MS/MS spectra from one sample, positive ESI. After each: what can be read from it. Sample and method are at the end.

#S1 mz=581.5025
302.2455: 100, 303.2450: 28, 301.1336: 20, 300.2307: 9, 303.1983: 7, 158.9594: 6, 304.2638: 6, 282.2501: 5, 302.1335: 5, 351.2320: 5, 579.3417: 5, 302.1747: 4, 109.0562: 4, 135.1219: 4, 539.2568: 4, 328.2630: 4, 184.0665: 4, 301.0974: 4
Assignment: Best ion formula, uncertain: C36H66N2NaO2+. A better scan would help confirm this. Confidence 0.88. Retention 7.0 min.
Fragment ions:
  m/z 304.2638 C20H34NO+
  m/z 303.2450 C19H31N2O+

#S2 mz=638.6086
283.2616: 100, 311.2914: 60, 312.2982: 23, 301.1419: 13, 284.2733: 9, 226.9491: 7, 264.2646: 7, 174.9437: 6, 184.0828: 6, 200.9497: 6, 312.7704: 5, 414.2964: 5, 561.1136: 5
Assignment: Best ion formula, uncertain: C40H80NO4+. Confidence 0.85. Retention 8.4 min.
Fragment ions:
  m/z 311.2914 C20H39O2+
  m/z 283.2616 C18H35O2+

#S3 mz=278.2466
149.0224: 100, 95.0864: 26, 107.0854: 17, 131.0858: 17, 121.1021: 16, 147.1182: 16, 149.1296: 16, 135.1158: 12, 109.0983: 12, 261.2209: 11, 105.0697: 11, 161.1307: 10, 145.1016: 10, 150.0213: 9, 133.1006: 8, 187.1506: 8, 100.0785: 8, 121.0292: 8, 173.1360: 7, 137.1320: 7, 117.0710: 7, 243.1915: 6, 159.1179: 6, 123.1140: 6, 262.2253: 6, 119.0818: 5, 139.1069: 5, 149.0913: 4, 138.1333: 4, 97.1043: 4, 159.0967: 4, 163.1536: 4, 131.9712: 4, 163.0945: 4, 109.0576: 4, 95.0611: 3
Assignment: Neutral losses: NH3 to 261.2209. Fragments with one fitting formula: 121.1021 C9H13+, 107.0854 C8H11+, 105.0697 C8H9+, 95.0864 C7H11+. Formula: undetermined. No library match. Retention 6.5 min.

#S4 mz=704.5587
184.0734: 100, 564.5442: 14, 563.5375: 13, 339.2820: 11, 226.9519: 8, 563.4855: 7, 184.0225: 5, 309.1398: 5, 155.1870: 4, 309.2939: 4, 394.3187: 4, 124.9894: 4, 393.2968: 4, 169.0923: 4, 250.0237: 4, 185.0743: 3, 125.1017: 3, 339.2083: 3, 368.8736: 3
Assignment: Best ion formula, uncertain: C39H79NO7P+. Likely class: Glycerophospholipids. Confidence 0.80. Retention 8.2 min.
Fragment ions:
  m/z 563.5375 C37H71O3+
  m/z 184.0734 C5H15NO4P+

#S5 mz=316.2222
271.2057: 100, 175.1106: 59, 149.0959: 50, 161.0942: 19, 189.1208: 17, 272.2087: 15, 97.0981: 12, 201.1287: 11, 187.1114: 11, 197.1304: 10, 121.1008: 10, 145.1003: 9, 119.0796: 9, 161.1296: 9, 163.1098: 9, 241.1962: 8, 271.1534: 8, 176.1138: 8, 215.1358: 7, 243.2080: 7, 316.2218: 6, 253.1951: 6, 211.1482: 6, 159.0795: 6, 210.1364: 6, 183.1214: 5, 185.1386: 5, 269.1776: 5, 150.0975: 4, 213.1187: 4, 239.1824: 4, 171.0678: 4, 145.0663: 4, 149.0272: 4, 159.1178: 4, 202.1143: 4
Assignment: Best ion formula, uncertain: C15H30N3O4+. This spectrum alone may not be enough to confirm it. Confidence 0.57. Retention 5.9 min.
Fragment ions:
  m/z 316.2218 C15H30N3O4+ precursor
  m/z 243.2080 C13H27N2O2+ loss of C2H3NO2
  m/z 201.1287 C14H17O+
  m/z 187.1114 C13H15O+
  m/z 175.1106 C12H15O+
  m/z 161.1296 C7H17N2O2+
  m/z 159.0795 C11H11O+
  m/z 149.0959 C10H13O+
  m/z 145.1003 C11H13+
  m/z 121.1008 C9H13+

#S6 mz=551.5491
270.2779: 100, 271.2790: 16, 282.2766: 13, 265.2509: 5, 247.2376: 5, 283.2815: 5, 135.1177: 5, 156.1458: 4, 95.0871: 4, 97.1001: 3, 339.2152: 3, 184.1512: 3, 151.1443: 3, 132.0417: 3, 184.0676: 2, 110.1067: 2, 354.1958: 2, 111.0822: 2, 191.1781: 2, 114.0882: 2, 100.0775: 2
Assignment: Candidate ion formulas, none certain: C35H71N2O2+, score 0.36. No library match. Retention 7.3 min.

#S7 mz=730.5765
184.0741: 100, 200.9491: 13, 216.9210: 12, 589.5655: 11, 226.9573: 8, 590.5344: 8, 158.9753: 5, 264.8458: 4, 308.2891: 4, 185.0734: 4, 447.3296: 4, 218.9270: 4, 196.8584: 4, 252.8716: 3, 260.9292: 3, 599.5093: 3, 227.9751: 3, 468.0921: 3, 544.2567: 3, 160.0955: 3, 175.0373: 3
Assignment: Best ion formula, uncertain: C41H81NO7P+. Confidence 0.73. Retention 9.0 min.
Fragment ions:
  m/z 589.5655 C36H78O3P+

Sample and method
Source given for the study: animalia
MS platform: maXis
Preparation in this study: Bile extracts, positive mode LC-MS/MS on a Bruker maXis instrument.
Method: positive mode LC-MS/MS, maXis
Material: bile
Data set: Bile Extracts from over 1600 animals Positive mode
Tags: Bile Acids, Animals, Bile Salts
Repository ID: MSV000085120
